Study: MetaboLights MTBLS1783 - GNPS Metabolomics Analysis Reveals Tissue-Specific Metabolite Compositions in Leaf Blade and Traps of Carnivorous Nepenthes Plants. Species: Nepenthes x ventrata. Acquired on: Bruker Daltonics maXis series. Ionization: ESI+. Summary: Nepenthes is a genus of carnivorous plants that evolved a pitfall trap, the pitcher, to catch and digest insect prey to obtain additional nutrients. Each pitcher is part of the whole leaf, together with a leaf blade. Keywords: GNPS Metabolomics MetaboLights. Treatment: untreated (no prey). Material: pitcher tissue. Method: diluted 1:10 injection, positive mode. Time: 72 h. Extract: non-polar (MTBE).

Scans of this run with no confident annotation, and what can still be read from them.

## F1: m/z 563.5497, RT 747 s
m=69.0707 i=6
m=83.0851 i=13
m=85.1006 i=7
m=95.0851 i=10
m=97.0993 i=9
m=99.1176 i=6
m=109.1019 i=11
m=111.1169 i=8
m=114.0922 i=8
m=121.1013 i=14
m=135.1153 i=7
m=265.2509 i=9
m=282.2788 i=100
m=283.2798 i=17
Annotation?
Best ion formula, uncertain: C36H71N2O2+. A better scan would help confirm this.
Peak assignments: 282.2788 C18H36NO+; 121.1013 C9H13+; 111.1169 C8H15+; 109.1019 C8H13+; 99.1176 C7H15+; 95.0851 C7H11+; 85.1006 C6H13+; 83.0851 C6H11+; 69.0707 C5H9+

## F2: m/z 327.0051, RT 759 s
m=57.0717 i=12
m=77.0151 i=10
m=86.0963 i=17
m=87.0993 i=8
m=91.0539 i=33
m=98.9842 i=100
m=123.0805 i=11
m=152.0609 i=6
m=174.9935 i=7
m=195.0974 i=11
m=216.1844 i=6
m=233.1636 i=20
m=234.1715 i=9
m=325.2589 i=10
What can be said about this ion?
[M+Na]+ of C15H10Cl2N2O; a weak lead is Delorazepam, O=C1CN=C(c2ccccc2Cl)c2cc(Cl)ccc2N1 or something close to it.
Peak assignments: 91.0539 C7H7+; 77.0151 C3H6Cl+
Ranked candidates for C15H10Cl2N2O [M+Na]+: Delorazepam, O=C1CN=C(c2ccccc2Cl)c2cc(Cl)ccc2N1 0.47; something else 0.53

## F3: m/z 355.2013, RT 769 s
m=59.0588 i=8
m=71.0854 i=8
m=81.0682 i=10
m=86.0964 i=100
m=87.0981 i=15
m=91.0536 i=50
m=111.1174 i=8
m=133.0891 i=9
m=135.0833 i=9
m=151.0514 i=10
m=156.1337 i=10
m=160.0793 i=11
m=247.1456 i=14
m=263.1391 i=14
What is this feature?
Ion formula C21H27N2O3+; adduct and structure open. A better scan would help confirm this.
Peak assignments: 263.1391 C14H19N2O3+ (C7H8 lost); 111.1174 C8H15+; 91.0536 C7H7+; 86.0964 C5H12N+; 71.0854 C5H11+

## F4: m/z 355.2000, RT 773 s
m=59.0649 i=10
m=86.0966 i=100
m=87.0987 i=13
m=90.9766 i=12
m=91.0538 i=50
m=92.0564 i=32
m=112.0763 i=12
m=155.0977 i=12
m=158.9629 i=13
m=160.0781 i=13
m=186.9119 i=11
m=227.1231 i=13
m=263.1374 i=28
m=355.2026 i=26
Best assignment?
Ion formula C21H27N2O3+; adduct and structure open. A better scan would help confirm this.
Peak assignments: 355.2026 precursor; 112.0763 C6H10NO+; 91.0538 C7H7+; 86.0966 C5H12N+

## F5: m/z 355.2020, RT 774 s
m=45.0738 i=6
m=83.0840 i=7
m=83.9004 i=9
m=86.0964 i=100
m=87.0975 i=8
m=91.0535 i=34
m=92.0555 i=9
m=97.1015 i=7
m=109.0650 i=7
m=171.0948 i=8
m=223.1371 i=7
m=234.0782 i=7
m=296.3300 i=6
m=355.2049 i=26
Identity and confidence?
Ion formula C21H27N2O3+; adduct and structure open. A better scan would help confirm this.
Peak assignments: 355.2049 precursor; 109.0650 C7H9O+; 97.1015 C7H13+; 91.0535 C7H7+; 86.0964 C5H12N+

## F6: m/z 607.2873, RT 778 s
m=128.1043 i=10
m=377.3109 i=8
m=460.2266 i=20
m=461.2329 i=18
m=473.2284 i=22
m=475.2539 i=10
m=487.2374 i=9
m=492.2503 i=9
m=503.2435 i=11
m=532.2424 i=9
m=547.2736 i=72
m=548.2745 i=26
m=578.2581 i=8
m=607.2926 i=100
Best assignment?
Best ion formula, uncertain: C36H39N4O5+. A better scan would help confirm this.

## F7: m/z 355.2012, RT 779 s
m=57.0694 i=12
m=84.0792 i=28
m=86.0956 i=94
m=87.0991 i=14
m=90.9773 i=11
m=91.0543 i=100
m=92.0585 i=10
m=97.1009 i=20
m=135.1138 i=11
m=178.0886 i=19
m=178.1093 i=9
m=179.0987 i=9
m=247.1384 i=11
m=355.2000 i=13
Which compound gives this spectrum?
Ion formula C21H27N2O3+; adduct and structure open. A better scan would help confirm this.
Peak assignments: 355.2000 precursor; 97.1009 C7H13+; 91.0543 C7H7+; 86.0956 C5H12N+; 57.0694 C4H9+

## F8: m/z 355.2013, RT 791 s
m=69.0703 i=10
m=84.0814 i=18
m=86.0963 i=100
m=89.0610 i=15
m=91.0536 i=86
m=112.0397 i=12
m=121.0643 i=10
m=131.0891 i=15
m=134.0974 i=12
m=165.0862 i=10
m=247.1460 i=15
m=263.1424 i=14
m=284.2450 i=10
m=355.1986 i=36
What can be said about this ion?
Best ion formula, uncertain: C21H27N2O3+.
Peak assignments: 355.1986 precursor; 263.1424 C19H19O+ (C2H8N2O2 lost); 121.0643 C8H9O+; 112.0397 C5H6NO2+; 91.0536 C7H7+; 86.0963 C5H12N+; 84.0814 C5H10N+; 69.0703 C5H9+

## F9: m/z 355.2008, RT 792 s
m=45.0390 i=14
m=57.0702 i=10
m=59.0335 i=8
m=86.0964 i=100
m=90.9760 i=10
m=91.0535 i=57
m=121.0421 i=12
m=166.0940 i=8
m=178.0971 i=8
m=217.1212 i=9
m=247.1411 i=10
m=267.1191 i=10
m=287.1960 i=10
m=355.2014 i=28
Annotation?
Best ion formula, uncertain: C21H27N2O3+.
Peak assignments: 355.2014 precursor; 217.1212 C14H17O2+; 91.0535 C7H7+; 86.0964 C5H12N+; 57.0702 C4H9+

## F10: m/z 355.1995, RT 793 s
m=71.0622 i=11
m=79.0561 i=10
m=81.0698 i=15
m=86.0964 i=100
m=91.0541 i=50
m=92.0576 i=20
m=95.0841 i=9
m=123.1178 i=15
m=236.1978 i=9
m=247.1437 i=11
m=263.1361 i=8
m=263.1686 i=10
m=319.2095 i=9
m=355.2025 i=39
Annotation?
Ion formula C21H27N2O3+; adduct and structure open. A better scan would help confirm this.
Peak assignments: 355.2025 precursor; 247.1437 C14H19N2O2+; 91.0541 C7H7+; 86.0964 C5H12N+; 81.0698 C6H9+

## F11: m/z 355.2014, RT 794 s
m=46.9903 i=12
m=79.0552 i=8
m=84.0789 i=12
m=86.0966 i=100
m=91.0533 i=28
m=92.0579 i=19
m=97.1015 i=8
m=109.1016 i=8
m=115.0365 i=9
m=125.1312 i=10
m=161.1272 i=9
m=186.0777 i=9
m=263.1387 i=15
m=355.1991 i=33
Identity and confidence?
Ion formula C21H27N2O3+; adduct and structure open. A better scan would help confirm this.
Peak assignments: 355.1991 precursor; 263.1387 C14H19N2O3+ (C7H8 lost); 109.1016 C8H13+; 97.1015 C7H13+; 91.0533 C7H7+; 86.0966 C5H12N+

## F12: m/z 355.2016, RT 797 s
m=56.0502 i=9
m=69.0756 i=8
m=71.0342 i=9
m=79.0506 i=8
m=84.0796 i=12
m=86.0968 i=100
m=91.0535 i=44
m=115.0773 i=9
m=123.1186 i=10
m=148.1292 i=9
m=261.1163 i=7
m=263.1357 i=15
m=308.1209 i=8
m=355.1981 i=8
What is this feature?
Ion formula C21H27N2O3+; adduct and structure open. A better scan would help confirm this.
Peak assignments: 355.1981 precursor; 91.0535 C7H7+; 86.0968 C5H12N+; 56.0502 C3H6N+

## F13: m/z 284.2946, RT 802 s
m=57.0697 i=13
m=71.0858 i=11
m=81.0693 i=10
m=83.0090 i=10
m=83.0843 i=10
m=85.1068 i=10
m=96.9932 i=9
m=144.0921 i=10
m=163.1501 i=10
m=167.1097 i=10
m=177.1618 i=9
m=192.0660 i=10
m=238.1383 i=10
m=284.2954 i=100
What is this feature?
Ion formula C18H38NO+; adduct and structure open. A better scan would help confirm this.

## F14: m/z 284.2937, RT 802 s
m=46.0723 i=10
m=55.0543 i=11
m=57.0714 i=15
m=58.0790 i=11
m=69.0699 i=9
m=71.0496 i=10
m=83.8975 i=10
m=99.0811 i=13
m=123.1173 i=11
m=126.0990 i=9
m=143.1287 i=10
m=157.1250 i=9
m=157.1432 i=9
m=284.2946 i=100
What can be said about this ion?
Best ion formula, uncertain: C18H38NO+.

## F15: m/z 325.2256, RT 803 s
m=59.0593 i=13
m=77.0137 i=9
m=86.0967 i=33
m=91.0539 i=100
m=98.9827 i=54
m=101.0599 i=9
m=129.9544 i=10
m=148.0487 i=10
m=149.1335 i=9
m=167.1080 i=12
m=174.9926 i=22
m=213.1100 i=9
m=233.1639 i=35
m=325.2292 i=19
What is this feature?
Ion formula C21H29N2O+; adduct and structure open. A better scan would help confirm this.
Peak assignments: 325.2292 precursor; 233.1639 C14H21N2O+ (C7H8 lost); 91.0539 C7H7+; 86.0967 C5H12N+; 77.0137 C4HN2+; 59.0593 C2H7N2+

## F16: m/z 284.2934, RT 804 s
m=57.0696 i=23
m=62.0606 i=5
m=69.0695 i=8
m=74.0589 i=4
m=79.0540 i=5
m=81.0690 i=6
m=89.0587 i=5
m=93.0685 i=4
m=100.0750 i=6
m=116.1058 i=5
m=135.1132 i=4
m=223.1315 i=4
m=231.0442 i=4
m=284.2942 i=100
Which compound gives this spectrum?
Best ion formula, uncertain: C18H38NO+.

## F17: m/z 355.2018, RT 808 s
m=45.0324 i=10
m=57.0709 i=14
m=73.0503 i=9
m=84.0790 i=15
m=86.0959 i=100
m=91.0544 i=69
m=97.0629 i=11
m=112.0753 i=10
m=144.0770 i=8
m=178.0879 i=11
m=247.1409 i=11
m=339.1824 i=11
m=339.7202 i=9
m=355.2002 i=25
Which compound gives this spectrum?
Ion formula C21H27N2O3+; adduct and structure open. A better scan would help confirm this.
Peak assignments: 355.2002 precursor; 339.1824 C21H25NO3+•; 112.0753 C6H10NO+; 91.0544 C7H7+; 86.0959 C5H12N+

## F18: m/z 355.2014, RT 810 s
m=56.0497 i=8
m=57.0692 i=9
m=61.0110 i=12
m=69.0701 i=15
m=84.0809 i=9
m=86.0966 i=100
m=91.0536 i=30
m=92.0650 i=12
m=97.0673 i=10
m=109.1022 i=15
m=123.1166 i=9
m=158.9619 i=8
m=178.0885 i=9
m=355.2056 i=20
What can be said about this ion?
Ion formula C21H27N2O3+; adduct and structure open. A better scan would help confirm this.
Peak assignments: 123.1166 C9H15+; 91.0536 C7H7+; 86.0966 C5H12N+; 84.0809 C5H10N+; 69.0701 C5H9+; 57.0692 C4H9+; 56.0497 C3H6N+

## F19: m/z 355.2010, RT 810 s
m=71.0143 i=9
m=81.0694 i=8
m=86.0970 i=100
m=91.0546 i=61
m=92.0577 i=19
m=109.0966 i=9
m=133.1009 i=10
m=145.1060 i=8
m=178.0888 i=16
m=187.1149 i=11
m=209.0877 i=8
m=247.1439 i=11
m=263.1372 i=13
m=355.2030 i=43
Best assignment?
Best ion formula, uncertain: C21H27N2O3+. A better scan would help confirm this.
Peak assignments: 355.2030 precursor; 247.1439 C14H19N2O2+; 133.1009 C10H13+; 91.0546 C7H7+; 86.0970 C5H12N+; 81.0694 C6H9+

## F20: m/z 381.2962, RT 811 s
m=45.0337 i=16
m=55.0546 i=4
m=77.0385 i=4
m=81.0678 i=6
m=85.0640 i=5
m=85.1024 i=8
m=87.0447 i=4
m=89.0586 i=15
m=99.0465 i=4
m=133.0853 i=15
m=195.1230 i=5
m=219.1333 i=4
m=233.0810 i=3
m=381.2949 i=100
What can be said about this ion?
Likely the lipid MG 18:0 (C21H42O4, [M+Na]+). This ion alone may not settle the call.
Peak assignments: 381.2949 precursor; 87.0447 C4H7O2+; 85.0640 C5H9O+; 77.0385 C6H5+; 55.0546 C4H7+; 45.0337 C2H5O+

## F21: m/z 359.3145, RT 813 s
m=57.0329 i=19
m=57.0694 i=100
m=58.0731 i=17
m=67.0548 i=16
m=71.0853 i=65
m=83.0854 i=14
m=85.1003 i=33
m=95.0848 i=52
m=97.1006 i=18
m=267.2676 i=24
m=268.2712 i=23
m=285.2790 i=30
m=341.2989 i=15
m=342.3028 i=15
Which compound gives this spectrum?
Likely the lipid MG 18:0 (C21H42O4, [M+H]+).
Peak assignments: 285.2790 C18H37O2+ (C3H6O2 lost); 267.2676 C18H35O+ (C3H8O3 lost); 97.1006 C7H13+; 95.0848 C7H11+; 85.1003 C6H13+; 83.0854 C6H11+; 71.0853 C5H11+; 67.0548 C5H7+; 57.0694 C4H9+; 57.0329 C3H5O+

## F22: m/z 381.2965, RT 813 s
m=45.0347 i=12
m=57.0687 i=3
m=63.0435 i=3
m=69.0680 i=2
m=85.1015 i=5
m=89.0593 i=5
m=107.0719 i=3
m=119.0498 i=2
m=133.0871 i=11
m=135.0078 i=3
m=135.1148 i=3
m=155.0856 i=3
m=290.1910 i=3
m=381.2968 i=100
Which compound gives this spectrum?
Ion formula C21H42NaO4+; adduct and structure open. This ion alone may not settle the call.

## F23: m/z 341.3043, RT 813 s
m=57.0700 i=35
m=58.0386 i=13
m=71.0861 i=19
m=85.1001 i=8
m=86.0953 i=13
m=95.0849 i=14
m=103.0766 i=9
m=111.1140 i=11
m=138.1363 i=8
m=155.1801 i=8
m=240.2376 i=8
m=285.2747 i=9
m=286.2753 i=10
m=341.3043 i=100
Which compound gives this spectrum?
Fragments with one fitting formula: 95.0849 C7H11+, 57.0700 C4H9+.

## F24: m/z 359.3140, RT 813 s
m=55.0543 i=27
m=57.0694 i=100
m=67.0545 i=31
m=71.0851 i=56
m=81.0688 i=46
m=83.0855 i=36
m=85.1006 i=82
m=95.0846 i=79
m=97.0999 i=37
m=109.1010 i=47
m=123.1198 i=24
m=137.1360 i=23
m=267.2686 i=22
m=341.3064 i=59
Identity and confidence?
C21H43O4+; most likely C21H42O4 as [M+H]+. No structure assigned. A better scan would help confirm this.
Peak assignments: 267.2686 C18H35O+ (C3H8O3 lost); 109.1010 C8H13+; 95.0846 C7H11+; 85.1006 C6H13+; 83.0855 C6H11+; 81.0688 C6H9+; 71.0851 C5H11+; 67.0545 C5H7+; 57.0694 C4H9+; 55.0543 C4H7+

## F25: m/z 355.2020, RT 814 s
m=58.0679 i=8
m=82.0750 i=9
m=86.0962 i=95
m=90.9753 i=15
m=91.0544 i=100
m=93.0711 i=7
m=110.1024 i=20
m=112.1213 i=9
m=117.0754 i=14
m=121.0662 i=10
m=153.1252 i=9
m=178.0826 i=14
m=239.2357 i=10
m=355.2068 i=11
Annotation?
Ion formula C21H27N2O3+; adduct and structure open. A better scan would help confirm this.
Peak assignments: 91.0544 C7H7+; 86.0962 C5H12N+

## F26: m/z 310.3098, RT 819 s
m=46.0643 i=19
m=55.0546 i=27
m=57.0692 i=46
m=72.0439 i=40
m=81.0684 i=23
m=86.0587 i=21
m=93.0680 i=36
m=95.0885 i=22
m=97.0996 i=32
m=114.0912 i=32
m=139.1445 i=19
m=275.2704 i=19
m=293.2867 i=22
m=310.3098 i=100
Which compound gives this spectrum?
C20H40NO+; most likely C20H39NO as [M+H]+. No structure assigned.

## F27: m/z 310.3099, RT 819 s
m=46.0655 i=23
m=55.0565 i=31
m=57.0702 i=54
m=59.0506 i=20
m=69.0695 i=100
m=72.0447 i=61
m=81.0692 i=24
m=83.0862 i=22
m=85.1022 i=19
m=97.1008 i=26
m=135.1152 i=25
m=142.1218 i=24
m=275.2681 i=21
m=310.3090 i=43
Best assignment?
A weak lead: FA 20:1 amide, C20H39NO, [M+H]+.
Peak assignments: 310.3090 precursor; 142.1218 C8H16NO+; 97.1008 C7H13+; 83.0862 C6H11+; 81.0692 C6H9+; 72.0447 C3H6NO+; 69.0695 C5H9+; 57.0702 C4H9+; 46.0655 C2H8N+

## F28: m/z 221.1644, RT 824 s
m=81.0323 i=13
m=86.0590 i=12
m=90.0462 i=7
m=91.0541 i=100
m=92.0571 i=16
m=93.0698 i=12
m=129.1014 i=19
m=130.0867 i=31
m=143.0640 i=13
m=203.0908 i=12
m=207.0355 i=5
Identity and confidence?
Ion formula C13H21N2O+; adduct and structure open. A better scan would help confirm this.
Peak assignments: 129.1014 C6H13N2O+ (C7H8 lost); 93.0698 C7H9+; 91.0541 C7H7+; 86.0590 C4H8NO+

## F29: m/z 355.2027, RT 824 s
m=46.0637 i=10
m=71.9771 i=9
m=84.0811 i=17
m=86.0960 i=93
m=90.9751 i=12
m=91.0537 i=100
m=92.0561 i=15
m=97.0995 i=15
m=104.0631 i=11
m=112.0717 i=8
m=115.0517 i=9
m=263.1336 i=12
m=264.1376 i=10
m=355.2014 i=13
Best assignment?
Fragments with one fitting formula: 91.0537 C7H7+, 86.0960 C5H12N+, 84.0811 C5H10N+. Often a marker: 91.0537 (benzyl or tropylium), 86.0960 (leucine or isoleucine immonium), 84.0811 (lysine or pipecolate immonium); isomers are possible.
